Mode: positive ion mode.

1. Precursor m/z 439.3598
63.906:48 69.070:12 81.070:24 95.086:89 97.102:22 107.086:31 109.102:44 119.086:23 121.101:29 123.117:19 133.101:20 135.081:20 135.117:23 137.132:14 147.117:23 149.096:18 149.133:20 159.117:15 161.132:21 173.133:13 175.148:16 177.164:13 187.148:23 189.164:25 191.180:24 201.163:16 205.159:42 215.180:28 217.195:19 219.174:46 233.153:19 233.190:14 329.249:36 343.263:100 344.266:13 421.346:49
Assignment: By mass alone: 173.133 C13H17+, 161.132 C12H17+, 159.117 C12H15+, 149.133 C11H17+, 147.117 C11H15+, 137.132 C10H17+, 135.081 C9H11O+, 123.117 C9H15+, 119.086 C9H11+, 109.102 C8H13+, 107.086 C8H11+, 97.102 C7H13+, 95.086 C7H11+, 81.070 C6H9+, 69.070 C5H9+. tR 501 s.

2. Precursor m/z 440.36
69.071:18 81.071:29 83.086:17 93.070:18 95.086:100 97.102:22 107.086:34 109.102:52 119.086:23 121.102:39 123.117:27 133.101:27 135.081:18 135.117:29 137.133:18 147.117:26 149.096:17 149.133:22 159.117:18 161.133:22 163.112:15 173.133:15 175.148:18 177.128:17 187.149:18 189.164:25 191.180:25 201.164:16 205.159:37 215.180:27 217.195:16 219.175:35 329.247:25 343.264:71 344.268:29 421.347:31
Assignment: C30H47O2+; most likely C30H46O2 as [M+H]+. No structure assigned. What was isolated is the M+1 isotope of that ion. Confidence 0.72. tR 501 s.

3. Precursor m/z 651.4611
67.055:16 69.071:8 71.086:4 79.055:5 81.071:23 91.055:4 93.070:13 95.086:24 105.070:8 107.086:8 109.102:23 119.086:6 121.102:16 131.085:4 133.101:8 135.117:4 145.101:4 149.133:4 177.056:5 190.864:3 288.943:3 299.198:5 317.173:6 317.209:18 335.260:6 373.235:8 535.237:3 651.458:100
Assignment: By mass alone: 149.133 C11H17+, 145.101 C11H13+, 131.085 C10H11+, 119.086 C9H11+, 109.102 C8H13+, 107.086 C8H11+, 105.070 C8H9+, 95.086 C7H11+, 93.070 C7H9+, 91.055 C7H7+, 81.071 C6H9+, 79.055 C6H7+, 71.086 C5H11+, 69.071 C5H9+, 67.055 C5H7+. Often a marker: 91.055 (benzyl or tropylium); isomers are possible. tR 501 s.

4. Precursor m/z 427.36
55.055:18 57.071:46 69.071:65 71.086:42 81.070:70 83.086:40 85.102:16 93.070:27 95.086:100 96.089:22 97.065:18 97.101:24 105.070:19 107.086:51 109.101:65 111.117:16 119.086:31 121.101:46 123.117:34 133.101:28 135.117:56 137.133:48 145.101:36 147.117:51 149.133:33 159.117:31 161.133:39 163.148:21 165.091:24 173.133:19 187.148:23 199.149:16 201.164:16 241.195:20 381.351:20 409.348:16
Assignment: By mass alone: 173.133 C13H17+, 163.148 C12H19+, 161.133 C12H17+, 159.117 C12H15+, 149.133 C11H17+, 147.117 C11H15+, 145.101 C11H13+, 137.133 C10H17+, 123.117 C9H15+, 119.086 C9H11+, 111.117 C8H15+, 109.101 C8H13+, 107.086 C8H11+, 105.070 C8H9+, 97.101 C7H13+, 97.065 C6H9O+, 95.086 C7H11+, 93.070 C7H9+, 85.102 C6H13+, 83.086 C6H11+, 81.070 C6H9+, 71.086 C5H11+, 69.071 C5H9+, 57.071 C4H9+, 55.055 C4H7+. tR 503 s.

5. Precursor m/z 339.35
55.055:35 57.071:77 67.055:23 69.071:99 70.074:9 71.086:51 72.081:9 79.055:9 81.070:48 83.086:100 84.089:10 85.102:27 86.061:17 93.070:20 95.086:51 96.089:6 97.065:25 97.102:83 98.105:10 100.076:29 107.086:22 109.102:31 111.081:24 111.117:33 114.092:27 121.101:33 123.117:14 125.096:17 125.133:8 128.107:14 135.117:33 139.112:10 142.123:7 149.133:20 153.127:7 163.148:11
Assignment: By mass alone: 139.112 C9H15O+, 128.107 C7H14NO+, 125.133 C9H17+, 125.096 C8H13O+, 123.117 C9H15+, 114.092 C6H12NO+, 111.117 C8H15+, 111.081 C7H11O+, 109.102 C8H13+, 107.086 C8H11+, 100.076 C5H10NO+, 97.102 C7H13+, 97.065 C6H9O+, 95.086 C7H11+, 93.070 C7H9+, 86.061 C4H8NO+, 85.102 C6H13+, 83.086 C6H11+, 81.070 C6H9+, 79.055 C6H7+, 72.081 C4H10N+, 71.086 C5H11+, 69.071 C5H9+, 67.055 C5H7+, 57.071 C4H9+, 55.055 C4H7+. tR 503 s.

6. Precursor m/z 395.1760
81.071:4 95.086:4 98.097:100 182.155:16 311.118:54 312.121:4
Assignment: By mass alone: 98.097 C6H12N+. tR 506 s.

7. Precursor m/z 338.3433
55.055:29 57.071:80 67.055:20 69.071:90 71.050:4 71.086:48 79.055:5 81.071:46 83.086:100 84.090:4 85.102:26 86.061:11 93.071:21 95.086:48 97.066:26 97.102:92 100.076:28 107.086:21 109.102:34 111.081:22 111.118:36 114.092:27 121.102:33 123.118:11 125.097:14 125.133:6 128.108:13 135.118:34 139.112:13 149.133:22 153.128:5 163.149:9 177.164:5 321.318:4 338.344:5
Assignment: By mass alone: 139.112 C9H15O+, 128.108 C7H14NO+, 125.133 C9H17+, 123.118 C9H15+, 114.092 C6H12NO+, 111.118 C8H15+, 109.102 C8H13+, 107.086 C8H11+, 100.076 C5H10NO+, 97.102 C7H13+, 93.071 C7H9+, 86.061 C4H8NO+, 85.102 C6H13+, 67.055 C5H7+. tR 506 s.

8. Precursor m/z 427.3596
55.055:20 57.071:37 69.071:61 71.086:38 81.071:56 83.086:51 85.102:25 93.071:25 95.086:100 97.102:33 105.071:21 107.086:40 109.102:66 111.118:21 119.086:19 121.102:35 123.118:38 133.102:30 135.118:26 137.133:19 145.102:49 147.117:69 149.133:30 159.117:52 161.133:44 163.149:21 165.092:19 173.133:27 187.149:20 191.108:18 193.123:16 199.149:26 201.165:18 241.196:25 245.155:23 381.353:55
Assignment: By mass alone: 173.133 C13H17+, 165.092 C10H13O2+, 163.149 C12H19+, 161.133 C12H17+, 159.117 C12H15+, 149.133 C11H17+, 147.117 C11H15+, 145.102 C11H13+, 137.133 C10H17+, 123.118 C9H15+, 119.086 C9H11+, 111.118 C8H15+, 109.102 C8H13+, 107.086 C8H11+, 105.071 C8H9+, 97.102 C7H13+, 95.086 C7H11+, 93.071 C7H9+, 85.102 C6H13+, 83.086 C6H11+. tR 506 s.

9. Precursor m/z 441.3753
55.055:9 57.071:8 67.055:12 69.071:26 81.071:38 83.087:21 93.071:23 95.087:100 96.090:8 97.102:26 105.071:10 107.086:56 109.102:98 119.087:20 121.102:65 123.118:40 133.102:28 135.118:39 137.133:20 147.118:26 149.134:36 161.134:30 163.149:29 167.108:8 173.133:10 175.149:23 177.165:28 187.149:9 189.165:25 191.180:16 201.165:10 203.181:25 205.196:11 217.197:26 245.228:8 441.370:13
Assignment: By mass alone: 173.133 C13H17+, 167.108 C10H15O2+, 163.149 C12H19+, 147.118 C11H15+, 137.133 C10H17+, 123.118 C9H15+, 105.071 C8H9+. tR 506 s.

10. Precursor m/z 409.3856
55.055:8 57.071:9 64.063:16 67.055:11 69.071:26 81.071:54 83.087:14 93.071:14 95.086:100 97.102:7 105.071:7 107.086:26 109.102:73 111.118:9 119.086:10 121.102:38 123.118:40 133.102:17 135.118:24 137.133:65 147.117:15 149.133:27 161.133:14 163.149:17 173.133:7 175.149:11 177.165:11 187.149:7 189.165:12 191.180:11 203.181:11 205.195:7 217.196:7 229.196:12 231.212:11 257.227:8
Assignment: By mass alone: 173.133 C13H17+, 163.149 C12H19+, 161.133 C12H17+, 149.133 C11H17+, 147.117 C11H15+, 137.133 C10H17+, 123.118 C9H15+, 119.086 C9H11+, 111.118 C8H15+, 109.102 C8H13+, 107.086 C8H11+, 105.071 C8H9+, 97.102 C7H13+, 95.086 C7H11+, 93.071 C7H9+. tR 507 s.

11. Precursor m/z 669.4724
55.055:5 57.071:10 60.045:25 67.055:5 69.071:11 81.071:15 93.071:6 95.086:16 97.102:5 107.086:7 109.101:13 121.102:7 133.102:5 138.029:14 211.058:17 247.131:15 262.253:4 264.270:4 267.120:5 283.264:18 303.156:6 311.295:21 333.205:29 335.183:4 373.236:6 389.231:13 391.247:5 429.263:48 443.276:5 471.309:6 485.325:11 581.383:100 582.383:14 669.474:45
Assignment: By mass alone: 109.101 C8H13+, 107.086 C8H11+, 95.086 C7H11+, 93.071 C7H9+, 81.071 C6H9+, 69.071 C5H9+, 67.055 C5H7+, 55.055 C4H7+. tR 508 s.

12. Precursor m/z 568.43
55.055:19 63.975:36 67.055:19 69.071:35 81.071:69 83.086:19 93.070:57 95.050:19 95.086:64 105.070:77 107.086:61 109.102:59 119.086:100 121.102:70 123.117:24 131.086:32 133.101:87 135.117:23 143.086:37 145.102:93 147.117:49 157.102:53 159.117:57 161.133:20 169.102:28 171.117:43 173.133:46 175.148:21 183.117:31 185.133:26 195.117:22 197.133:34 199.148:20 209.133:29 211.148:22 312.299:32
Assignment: By mass alone: 173.133 C13H17+, 171.117 C13H15+, 169.102 C13H13+, 161.133 C12H17+, 159.117 C12H15+, 157.102 C12H13+, 147.117 C11H15+, 145.102 C11H13+, 143.086 C11H11+, 131.086 C10H11+, 123.117 C9H15+, 119.086 C9H11+, 109.102 C8H13+, 107.086 C8H11+, 105.070 C8H9+, 95.086 C7H11+, 95.050 C6H7O+, 93.070 C7H9+, 83.086 C6H11+, 81.071 C6H9+, 69.071 C5H9+, 67.055 C5H7+, 55.055 C4H7+. tR 509 s.

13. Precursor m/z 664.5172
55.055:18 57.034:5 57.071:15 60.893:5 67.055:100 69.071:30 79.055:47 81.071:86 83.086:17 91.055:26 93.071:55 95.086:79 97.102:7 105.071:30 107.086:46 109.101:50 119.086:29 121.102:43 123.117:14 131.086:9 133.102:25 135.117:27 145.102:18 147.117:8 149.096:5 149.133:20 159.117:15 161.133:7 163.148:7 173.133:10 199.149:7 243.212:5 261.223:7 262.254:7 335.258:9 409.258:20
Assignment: By mass alone: 173.133 C13H17+, 163.148 C12H19+, 161.133 C12H17+, 159.117 C12H15+, 149.133 C11H17+, 147.117 C11H15+, 145.102 C11H13+, 131.086 C10H11+, 123.117 C9H15+, 119.086 C9H11+, 109.101 C8H13+, 107.086 C8H11+, 97.102 C7H13+, 95.086 C7H11+, 93.071 C7H9+, 91.055 C7H7+, 83.086 C6H11+, 81.071 C6H9+, 79.055 C6H7+, 69.071 C5H9+, 67.055 C5H7+, 57.034 C3H5O+, 55.055 C4H7+. Often a marker: 91.055 (benzyl or tropylium); isomers are possible. tR 509 s.

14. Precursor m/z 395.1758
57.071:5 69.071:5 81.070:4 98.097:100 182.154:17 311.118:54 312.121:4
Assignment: By mass alone: 98.097 C6H12N+, 57.071 C4H9+. tR 510 s.

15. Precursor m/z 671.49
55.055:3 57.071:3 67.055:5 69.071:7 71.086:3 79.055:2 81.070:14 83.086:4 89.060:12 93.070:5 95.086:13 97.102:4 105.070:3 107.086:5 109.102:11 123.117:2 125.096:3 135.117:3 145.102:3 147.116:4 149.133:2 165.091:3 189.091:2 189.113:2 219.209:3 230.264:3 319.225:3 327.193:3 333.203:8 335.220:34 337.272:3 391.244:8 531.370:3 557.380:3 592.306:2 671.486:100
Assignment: By mass alone: 149.133 C11H17+, 147.116 C11H15+, 145.102 C11H13+, 125.096 C8H13O+, 123.117 C9H15+, 109.102 C8H13+, 107.086 C8H11+, 105.070 C8H9+, 97.102 C7H13+, 95.086 C7H11+, 93.070 C7H9+, 89.060 C4H9O2+, 83.086 C6H11+, 81.070 C6H9+, 71.086 C5H11+, 69.071 C5H9+, 67.055 C5H7+, 57.071 C4H9+, 55.055 C4H7+. Often a marker: 89.060 (polyethylene glycol unit); isomers are possible. tR 510 s.

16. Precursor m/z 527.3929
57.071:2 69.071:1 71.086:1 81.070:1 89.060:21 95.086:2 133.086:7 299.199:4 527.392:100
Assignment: By mass alone: 95.086 C7H11+, 89.060 C4H9O2+, 57.071 C4H9+. Often a marker: 89.060 (polyethylene glycol unit); isomers are possible. tR 511 s.

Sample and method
Source: Euphorbiaceae
Instrument: Q-Exactive Plus
Preparation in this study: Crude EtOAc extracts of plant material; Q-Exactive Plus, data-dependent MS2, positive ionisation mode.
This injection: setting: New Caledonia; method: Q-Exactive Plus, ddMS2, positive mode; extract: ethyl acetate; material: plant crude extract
Project: New Caledonian Euphorbiaceae part1
